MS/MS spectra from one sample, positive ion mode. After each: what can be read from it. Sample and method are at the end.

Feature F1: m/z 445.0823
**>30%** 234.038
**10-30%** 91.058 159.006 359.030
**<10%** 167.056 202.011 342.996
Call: Ion C18H18N2NaO10+, likely [2M+Na]+ of C9H9NO5; structure open. This ion alone may not settle the call. RT 2.0 min.
Fragment ions: 234.038 C9H9NNaO5+ | 202.011 C8H5NNaO4+ | 167.056 C5H11O6+ | 159.006 C7H4NaO3+

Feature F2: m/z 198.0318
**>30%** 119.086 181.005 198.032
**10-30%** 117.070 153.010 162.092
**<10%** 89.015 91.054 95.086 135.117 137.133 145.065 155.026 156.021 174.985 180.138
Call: Ion formula probably C9H9ClNO2+. RT 2.3 min.
Fragment ions: 198.032 C9H9ClNO2+ (precursor) | 181.005 C9H6ClO2+ (loss of NH3) | 155.026 C8H8ClO+ (loss of HNCO) | 153.010 C8H6ClO+ (loss of CH3NO) | 117.070 C9H9+ (loss of ClNO2) | 91.054 C7H7+ (loss of C2H2ClNO2) | 89.015 C4H6Cl+ (loss of C5H3NO2)

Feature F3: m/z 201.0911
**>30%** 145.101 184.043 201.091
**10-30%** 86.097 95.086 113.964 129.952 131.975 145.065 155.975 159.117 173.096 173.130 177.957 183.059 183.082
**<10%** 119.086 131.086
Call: Mass differences fit CO to 173.096. By mass alone: 145.101 C11H13+, 131.086 C10H11+, 119.086 C9H11+, 95.086 C7H11+, 86.097 C5H12N+. RT 2.2 min.

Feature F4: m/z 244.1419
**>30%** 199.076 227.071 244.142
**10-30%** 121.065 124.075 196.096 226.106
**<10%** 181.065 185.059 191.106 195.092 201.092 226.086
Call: Ion formula C12H19N3NaO+; adduct and structure open. This ion alone may not settle the call. RT 2.1 min.

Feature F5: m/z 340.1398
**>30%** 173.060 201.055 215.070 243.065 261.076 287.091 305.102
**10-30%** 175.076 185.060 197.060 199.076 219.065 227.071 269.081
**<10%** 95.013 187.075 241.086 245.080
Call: Ion formula probably C16H22NO7+. RT 1.8 min.
Ranked candidates for C16H18O7 [M+NH4]+: Luisol A, CC1OC2CC(=O)OC3(C2)C(O)c2cccc(O)c2C(O)C13O, p=0.19 | other, p=0.81
Fragment ions: 305.102 C16H17O6+ (loss of H2O + NH3) | 287.091 C16H15O5+ (loss of 2 H2O + NH3) | 269.081 C16H13O4+ (loss of H9NO3) | 261.076 C14H13O5+ (loss of C2H9NO2) | 245.080 C14H13O4+ (loss of C2H9NO3) | 243.065 C14H11O4+ (loss of C2H11NO3) | 241.086 C15H13O3+ (loss of CH9NO4) | 227.071 C14H11O3+ (loss of C2H11NO4) | 219.065 C12H11O4+ (loss of C4H11NO3) | 215.070 C13H11O3+ (loss of C3H11NO4) | 199.076 C13H11O2+ (loss of C3H11NO5) | 197.060 C13H9O2+ (loss of C3H13NO5) | 187.075 C12H11O2+ (loss of C4H11NO5) | 185.060 C12H9O2+ (loss of C4H13NO5) | 175.076 C11H11O2+ (loss of C5H11NO5) | 173.060 C11H9O2+ (loss of C5H13NO5) | 95.013 C5H3O2+

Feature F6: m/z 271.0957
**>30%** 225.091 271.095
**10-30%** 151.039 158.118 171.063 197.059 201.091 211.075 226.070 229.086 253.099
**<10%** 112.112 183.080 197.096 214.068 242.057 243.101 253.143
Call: Ion C16H15O4+, likely [M+H]+ of C16H14O4; structure open. RT 2.6 min.
Fragment ions: 271.095 C16H15O4+ (precursor) | 243.101 C15H15O3+ (loss of CO) | 229.086 C14H13O3+ (loss of C2H2O) | 225.091 C15H13O2+ (loss of CH2O2) | 211.075 C14H11O2+ (loss of C2H4O2) | 201.091 C13H13O2+ (loss of C3H2O2) | 197.096 C14H13O+ (loss of C2H2O3) | 197.059 C13H9O2+ (loss of C3H6O2) | 183.080 C13H11O+ (loss of C3H4O3) | 151.039 C8H7O3+ (loss of C8H8O)

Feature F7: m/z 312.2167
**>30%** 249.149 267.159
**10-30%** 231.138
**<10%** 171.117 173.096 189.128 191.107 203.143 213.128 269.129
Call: Mass differences fit C2H7N to 267.159. Ranked ion formulas (unconfirmed): C17H30NO4+ (76% of fragment height). Under C17H30NO4+: assigned ions: 267.159 C15H23O4+, 249.149 C15H21O3+, 231.138 C15H19O2+, 213.128 C15H17O+, 203.143 C14H19O+. RT 2.7 min.

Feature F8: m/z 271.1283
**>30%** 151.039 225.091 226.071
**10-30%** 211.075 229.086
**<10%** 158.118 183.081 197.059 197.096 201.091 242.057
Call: Ion formula probably C12H19N2O5+. RT 2.6 min.
Fragment ions: 226.071 C10H12NO5+ (loss of C2H7N) | 158.118 C8H16NO2+ (loss of C4H3NO3) | 151.039 C8H7O3+ (loss of C4H12N2O2)

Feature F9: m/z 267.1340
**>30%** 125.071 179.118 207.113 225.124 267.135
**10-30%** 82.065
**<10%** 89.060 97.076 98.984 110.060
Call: Ion C13H19N2O4+, likely [M+H]+ of C13H18N2O4; structure open. RT 1.8 min.
Fragment ions: 267.135 C13H19N2O4+ (precursor) | 225.124 C11H17N2O3+ (loss of C2H2O) | 207.113 C11H15N2O2+ (loss of C2H4O2) | 179.118 C10H15N2O+ (loss of C3H4O3) | 125.071 C6H9N2O+ (loss of C7H10O3) | 89.060 C4H9O2+ (loss of C9H10N2O2) | 82.065 C5H8N+ (loss of C8H11NO4)

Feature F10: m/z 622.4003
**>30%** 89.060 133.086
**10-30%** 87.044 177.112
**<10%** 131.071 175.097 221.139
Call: Ion C27H60NO14+, likely [M+NH4]+ of C27H56O14; structure open. Likely class: Organooxygen compounds. RT 2.7 min.
Ranked candidates for C27H56O14 [M+NH4]+: COCCOCCOCCOCCOCCOCCOCCOCCOCCOCCOCCOCCOCCO, p=0.24 | OCCOCCOCCOCCOCCOCCOCCCOCCOCCOCCOCCOCCOCCO (in silico), p=0.04 | CC(COCCOCCOCCOCCOCCOCCO)OCCOCCOCCOCCOCCOCCO (in silico), p=0.03 | CC(O)COCCOCCOCCOCCOCCOCCOCCOCCOCCOCCOCCOCCO (in silico), p=0.03 | other, p=0.66
Fragment ions: 177.112 C8H17O4+ | 175.097 C8H15O4+ | 133.086 C6H13O3+ | 131.071 C6H11O3+ | 89.060 C4H9O2+ | 87.044 C4H7O2+

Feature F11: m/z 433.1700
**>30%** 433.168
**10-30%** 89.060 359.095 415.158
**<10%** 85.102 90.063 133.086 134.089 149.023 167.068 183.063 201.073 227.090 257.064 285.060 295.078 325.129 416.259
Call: Mass differences fit H2O to 415.158. Ranked ion formulas (unconfirmed): C17H30NaO11+ (82% of fragment height). The first would be C17H30O11 as [M+Na]+. Under C17H30NaO11+: assigned ions: 415.158 C17H28NaO10+, 359.095 C13H20NaO10+, 325.129 C16H21O7+, 285.060 C10H14NaO8+, 257.064 C9H14NaO7+, 227.090 C9H16NaO5+, 201.073 C7H14NaO5+, 183.063 C7H12NaO4+, 167.068 C7H12NaO3+, 149.023 C8H5O3+, 133.086 C6H13O3+, 89.060 C4H9O2+, 85.102 C6H13+. RT 2.2 min.

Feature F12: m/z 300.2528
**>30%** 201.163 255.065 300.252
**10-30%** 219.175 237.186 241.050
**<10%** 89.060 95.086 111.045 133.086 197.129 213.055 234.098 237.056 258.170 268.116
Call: Ion formula probably C17H34NO3+. This spectrum alone may not be enough to confirm it. RT 2.7 min.

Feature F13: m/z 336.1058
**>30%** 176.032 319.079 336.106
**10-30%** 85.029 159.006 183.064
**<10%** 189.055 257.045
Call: Mass differences fit NH3 to 319.079. Ranked ion formulas (unconfirmed): C14H19NNaO7+ (81% of fragment height). The first would be C14H19NO7 as [M+Na]+. Under C14H19NNaO7+: peaks explained: 319.079 C14H16NaO7+, 183.064 C7H12NaO4+, 176.032 C7H7NNaO3+, 159.006 C7H4NaO3+, 85.029 C4H5O2+. RT 1.9 min.

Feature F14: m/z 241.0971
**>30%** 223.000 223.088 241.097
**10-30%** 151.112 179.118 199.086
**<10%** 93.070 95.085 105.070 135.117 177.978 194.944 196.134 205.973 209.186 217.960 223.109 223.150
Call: Ion formula C14H13N2O2+; adduct and structure open. This scan alone may not settle the call. RT 2.3 min.

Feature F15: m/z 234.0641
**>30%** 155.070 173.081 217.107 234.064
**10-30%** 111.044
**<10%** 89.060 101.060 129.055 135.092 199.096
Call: Ion formula C12H9N3NaO+; adduct and structure open. This ion alone may not settle the call. Some main peaks are unassigned, so the spectrum may be mixed. RT 2.4 min.

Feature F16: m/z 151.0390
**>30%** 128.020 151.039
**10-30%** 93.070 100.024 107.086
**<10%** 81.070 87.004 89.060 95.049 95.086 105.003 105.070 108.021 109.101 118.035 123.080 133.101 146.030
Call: Ion formula C8H7O3+; adduct and structure open. This scan alone may not settle the call. RT 2.0 min.

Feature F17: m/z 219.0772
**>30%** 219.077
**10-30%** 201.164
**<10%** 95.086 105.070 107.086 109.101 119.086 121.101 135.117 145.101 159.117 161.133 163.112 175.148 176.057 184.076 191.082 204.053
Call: Ion formula probably C11H11N2O3+. This scan alone may not settle the call. RT 2.2 min.

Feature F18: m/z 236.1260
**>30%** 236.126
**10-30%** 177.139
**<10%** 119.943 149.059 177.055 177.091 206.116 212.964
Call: Ion formula probably C11H19NNaO3+. This ion alone may not settle the call. RT 2.0 min.

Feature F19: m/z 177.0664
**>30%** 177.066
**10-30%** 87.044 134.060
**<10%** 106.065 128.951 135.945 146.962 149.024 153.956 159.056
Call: Ion C9H9N2O2+, likely [M+H]+ of C9H8N2O2; structure open. RT 2.2 min.

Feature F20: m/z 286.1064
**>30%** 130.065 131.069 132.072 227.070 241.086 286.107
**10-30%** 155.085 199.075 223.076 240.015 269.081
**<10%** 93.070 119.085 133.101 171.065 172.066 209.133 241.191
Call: Ion formula probably C16H16NO4+. This ion alone may not settle the call. RT 2.6 min.
Fragment ions: 286.107 C16H16NO4+ (precursor) | 269.081 C16H13O4+ (loss of NH3) | 241.086 C15H13O3+ (loss of CH3NO) | 227.070 C14H11O3+ (loss of C2H5NO) | 223.076 C15H11O2+ (loss of CH5NO2) | 199.075 C13H11O2+ (loss of C3H5NO2) | 171.065 C8H11O4+ (loss of C8H5N) | 155.085 C12H11+ (loss of C4H5NO4) | 133.101 C10H13+ (loss of C6H3NO4) | 130.065 C9H8N+ (loss of C7H8O4) | 119.085 C9H11+ (loss of C7H5NO4) | 93.070 C7H9+ (loss of C9H7NO4)

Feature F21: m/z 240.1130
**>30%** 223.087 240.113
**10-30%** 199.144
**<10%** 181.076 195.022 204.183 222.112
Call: Ion C14H14N3O+, likely [M+H]+ of C14H13N3O; structure open. RT 2.1 min.
Ranked candidates for C14H13N3O [M+H]+: NC(=O)CCc1nccc2c1[nH]c1ccccc12 (in silico), p=0.18 | other, p=0.82
Fragment ions: 240.113 C14H14N3O+ (precursor) | 223.087 C14H11N2O+ (loss of NH3) | 181.076 C12H9N2+ (loss of C2H5NO)

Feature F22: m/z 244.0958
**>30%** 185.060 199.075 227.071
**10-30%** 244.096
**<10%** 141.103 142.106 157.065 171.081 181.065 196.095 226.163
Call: Ion formula probably C12H15NNaO3+. This ion alone may not settle the call. RT 2.2 min.
Fragment ions: 244.096 C12H15NNaO3+ (precursor) | 185.060 C12H9O2+ (loss of H6NNaO) | 171.081 C12H11O+ (loss of H4NNaO2) | 157.065 C11H9O+ (loss of CH6NNaO2)

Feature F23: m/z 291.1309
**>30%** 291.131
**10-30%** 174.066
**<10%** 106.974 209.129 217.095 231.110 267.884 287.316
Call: Ion formula probably C13H20N2NaO4+. RT 2.2 min.
Fragment ions: 291.131 C13H20N2NaO4+ (precursor) | 231.110 C11H16N2NaO2+ (loss of C2H4O2) | 217.095 C10H14N2NaO2+ (loss of C3H6O2) | 209.129 C11H17N2O2+ (loss of C2H3NaO2) | 174.066 C9H11NaO2+• | 106.974 C3NaO3+ (loss of C10H20N2O)

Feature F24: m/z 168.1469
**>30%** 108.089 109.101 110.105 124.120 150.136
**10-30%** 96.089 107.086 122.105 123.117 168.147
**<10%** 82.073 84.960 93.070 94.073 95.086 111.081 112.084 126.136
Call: Ion formula C11H19O+; adduct and structure open. The selected precursor is its M+1 isotope peak. RT 2.2 min.

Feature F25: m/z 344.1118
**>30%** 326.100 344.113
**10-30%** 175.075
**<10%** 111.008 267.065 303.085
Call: Mass differences fit H2O to 326.100. Ranked ion formulas (unconfirmed): C16H19NNaO6+ (96% of fragment height). The first would be C16H19NO6 as [M+Na]+. Under C16H19NNaO6+: assigned ions: 326.100 C16H17NNaO5+, 267.065 C16H11O4+, 175.075 C11H11O2+, 111.008 C5H3O3+. RT 2.6 min.

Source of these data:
Source: Amycolatopsis
Acquired on: Q-Exactive
Study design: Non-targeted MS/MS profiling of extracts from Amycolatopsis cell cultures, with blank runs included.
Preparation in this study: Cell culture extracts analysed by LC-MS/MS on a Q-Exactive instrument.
Material: cell culture extract
Method: Q-Exactive LC-MS/MS
Study: Amycolatopsis Extracts
Keywords: Amycolatopsis, LC-MS/MS, extracts
Repository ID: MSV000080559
